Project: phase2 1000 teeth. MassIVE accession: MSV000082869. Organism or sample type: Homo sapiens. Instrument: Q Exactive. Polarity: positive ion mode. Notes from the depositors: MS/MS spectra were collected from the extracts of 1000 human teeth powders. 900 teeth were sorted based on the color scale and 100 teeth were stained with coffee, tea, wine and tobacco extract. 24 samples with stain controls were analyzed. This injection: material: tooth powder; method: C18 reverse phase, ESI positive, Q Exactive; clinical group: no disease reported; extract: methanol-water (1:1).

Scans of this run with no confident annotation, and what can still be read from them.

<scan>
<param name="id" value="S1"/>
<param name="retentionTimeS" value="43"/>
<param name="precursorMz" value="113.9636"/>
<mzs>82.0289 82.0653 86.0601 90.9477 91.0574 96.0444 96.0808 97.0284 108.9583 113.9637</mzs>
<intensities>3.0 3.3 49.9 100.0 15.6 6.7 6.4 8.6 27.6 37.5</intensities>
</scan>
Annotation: No formula scored well. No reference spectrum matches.

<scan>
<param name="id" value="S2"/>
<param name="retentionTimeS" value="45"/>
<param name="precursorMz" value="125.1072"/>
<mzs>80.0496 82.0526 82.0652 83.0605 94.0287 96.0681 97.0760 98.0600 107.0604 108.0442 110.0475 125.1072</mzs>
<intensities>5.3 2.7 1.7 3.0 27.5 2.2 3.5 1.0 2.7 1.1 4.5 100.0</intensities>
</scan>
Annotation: Ion formula C7H13N2+; adduct and structure open.

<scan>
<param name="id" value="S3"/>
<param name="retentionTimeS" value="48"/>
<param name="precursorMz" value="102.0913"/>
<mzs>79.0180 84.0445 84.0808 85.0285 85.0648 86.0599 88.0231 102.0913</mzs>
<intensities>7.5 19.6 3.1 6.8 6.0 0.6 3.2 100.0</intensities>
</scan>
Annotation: Ion formula C5H12NO+; adduct and structure open.

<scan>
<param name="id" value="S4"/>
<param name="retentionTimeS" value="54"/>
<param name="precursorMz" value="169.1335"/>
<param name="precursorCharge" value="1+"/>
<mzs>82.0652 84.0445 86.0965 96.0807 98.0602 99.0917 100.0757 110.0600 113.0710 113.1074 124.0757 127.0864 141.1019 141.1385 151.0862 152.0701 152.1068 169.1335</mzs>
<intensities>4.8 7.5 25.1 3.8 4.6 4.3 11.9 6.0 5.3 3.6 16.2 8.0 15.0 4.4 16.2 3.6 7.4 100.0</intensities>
<assignment>"C5H8N+ loss of C4H9NO" "C4H6NO+ loss of C5H11N" "C5H12N+ loss of C4H5NO" "C6H10N+ loss of C3H7NO" "C5H8NO+ loss of C4H9N" "C5H11N2+ loss of C4H6O" "C5H10NO+ loss of C4H7N" "C6H8NO+ loss of C3H9N" "C5H9N2O+ loss of C4H8" "C6H13N2+ loss of C3H4O" "C7H10NO+ loss of C2H7N" "C6H11N2O+ loss of C3H6" "C7H13N2O+ loss of C2H4" "C8H17N2+ loss of CO" "" "" "C9H14NO+ loss of NH3" "C9H17N2O+ precursor"</assignment>
</scan>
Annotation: Ion C9H17N2O+, likely [M+H]+ of C9H16N2O; structure open. Confidence 0.78.

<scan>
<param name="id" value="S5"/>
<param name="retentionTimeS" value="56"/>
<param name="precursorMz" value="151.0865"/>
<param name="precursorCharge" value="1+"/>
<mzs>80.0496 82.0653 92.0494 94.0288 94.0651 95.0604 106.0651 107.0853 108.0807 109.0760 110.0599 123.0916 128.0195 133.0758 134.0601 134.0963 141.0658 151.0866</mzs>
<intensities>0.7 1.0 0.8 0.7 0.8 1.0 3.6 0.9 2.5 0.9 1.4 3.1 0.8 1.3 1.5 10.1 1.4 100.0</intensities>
<assignment>"C5H6N+ loss of C3H5NO" "C5H8N+ loss of C3H3NO" "C6H6N+ loss of C2H5NO" "C5H4NO+ loss of C3H7N" "C6H8N+ loss of C2H3NO" "C5H7N2+ loss of C3H4O" "C7H8N+ loss of CH3NO" "" "C7H10N+ loss of HNCO" "C6H9N2+ loss of C2H2O" "C6H8NO+ loss of C2H3N" "C7H11N2+ loss of CO" "" "C8H9N2+ loss of H2O" "C8H8NO+ loss of NH3" "" "" "C8H11N2O+ precursor"</assignment>
</scan>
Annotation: Ion C8H11N2O+, likely [M+H]+ of C8H10N2O; structure open. Confidence 0.76.
Structure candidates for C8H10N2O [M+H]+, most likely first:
- 7,8-Dihydro-3-methylpyrrolo[1,2-a]pyrimidin-2(6H)-one, Cc1cn2c(nc1=O)CCC2: 0.06
- 3,4,4a,6-tetrahydro-2H-1,6-naphthyridin-5-one, O=C1NC=CC2=NCCCC12: 0.06
- 2,3,3a,5-tetrahydro-1H-pyrrolo[3,2-c]azepin-4-one, O=C1NC=CC=C2NCCC12: 0.04
- other: 0.84

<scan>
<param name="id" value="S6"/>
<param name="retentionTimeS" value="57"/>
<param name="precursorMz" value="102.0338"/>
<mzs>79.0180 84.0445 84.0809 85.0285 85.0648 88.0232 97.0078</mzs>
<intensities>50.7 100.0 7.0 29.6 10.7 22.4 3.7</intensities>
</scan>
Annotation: No formula scored well. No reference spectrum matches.

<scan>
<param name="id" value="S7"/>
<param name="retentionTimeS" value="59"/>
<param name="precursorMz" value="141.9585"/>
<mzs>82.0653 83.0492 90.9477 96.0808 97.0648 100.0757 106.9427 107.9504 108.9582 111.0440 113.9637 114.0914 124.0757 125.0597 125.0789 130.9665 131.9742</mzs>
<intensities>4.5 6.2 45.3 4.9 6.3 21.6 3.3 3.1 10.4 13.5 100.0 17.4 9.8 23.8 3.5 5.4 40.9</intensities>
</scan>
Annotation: Likely iron adduct ion: FeC3H4NO2+. Confidence 0.97.

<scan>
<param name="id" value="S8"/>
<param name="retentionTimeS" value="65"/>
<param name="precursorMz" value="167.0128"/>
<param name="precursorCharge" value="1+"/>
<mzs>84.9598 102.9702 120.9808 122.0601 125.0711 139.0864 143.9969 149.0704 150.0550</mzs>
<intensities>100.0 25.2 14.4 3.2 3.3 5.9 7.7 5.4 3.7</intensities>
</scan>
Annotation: Reads as inorganic or metal-containing ion. Confidence 0.80.
